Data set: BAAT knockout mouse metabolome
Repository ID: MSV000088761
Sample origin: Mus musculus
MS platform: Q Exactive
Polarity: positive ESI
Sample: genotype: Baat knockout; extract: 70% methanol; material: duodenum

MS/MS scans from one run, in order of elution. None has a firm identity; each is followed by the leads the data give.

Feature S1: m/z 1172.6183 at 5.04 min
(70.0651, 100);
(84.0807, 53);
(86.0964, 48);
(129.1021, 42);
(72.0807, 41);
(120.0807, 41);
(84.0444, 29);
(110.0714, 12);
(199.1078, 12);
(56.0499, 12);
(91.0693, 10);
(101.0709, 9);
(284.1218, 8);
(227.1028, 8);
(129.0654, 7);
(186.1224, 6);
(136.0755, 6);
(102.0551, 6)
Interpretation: Fragments with one fitting formula: 136.0755 C8H10NO+, 129.1021 C6H13N2O+, 129.0654 C5H9N2O2+, 120.0807 C8H10N+, 110.0714 C5H8N3+, 102.0551 C4H8NO2+, 101.0709 C4H9N2O+, 86.0964 C5H12N+, 84.0807 C5H10N+, 84.0444 C4H6NO+, 72.0807 C4H10N+, 70.0651 C4H8N+, 56.0499 C3H6N+. Often a marker: 120.0807 (phenylalanine immonium), 86.0964 (leucine or isoleucine immonium), 84.0807 (lysine or pipecolate immonium); isomers are possible.

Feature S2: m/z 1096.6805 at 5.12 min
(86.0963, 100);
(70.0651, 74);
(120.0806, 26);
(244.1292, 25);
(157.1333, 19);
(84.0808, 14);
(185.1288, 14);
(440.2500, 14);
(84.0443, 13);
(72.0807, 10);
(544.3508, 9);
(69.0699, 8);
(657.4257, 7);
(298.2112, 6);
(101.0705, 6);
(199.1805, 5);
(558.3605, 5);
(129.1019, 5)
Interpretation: Fragments with one fitting formula: 157.1333 C8H17N2O+, 129.1019 C6H13N2O+, 120.0806 C8H10N+, 101.0705 C4H9N2O+, 86.0963 C5H12N+, 84.0808 C5H10N+, 84.0443 C4H6NO+, 72.0807 C4H10N+, 70.0651 C4H8N+, 69.0699 C5H9+. Often a marker: 120.0806 (phenylalanine immonium), 86.0963 (leucine or isoleucine immonium), 70.0651 (proline immonium); isomers are possible.

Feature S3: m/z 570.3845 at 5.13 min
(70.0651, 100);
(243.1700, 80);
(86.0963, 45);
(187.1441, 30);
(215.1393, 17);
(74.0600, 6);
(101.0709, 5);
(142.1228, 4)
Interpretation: Fragments with one fitting formula: 101.0709 C4H9N2O+, 86.0963 C5H12N+, 74.0600 C3H8NO+, 70.0651 C4H8N+. Often a marker: 86.0963 (leucine or isoleucine immonium), 70.0651 (proline immonium); isomers are possible. Ranked ion formulas (unconfirmed): C28H52N5O7+, score 0.21.
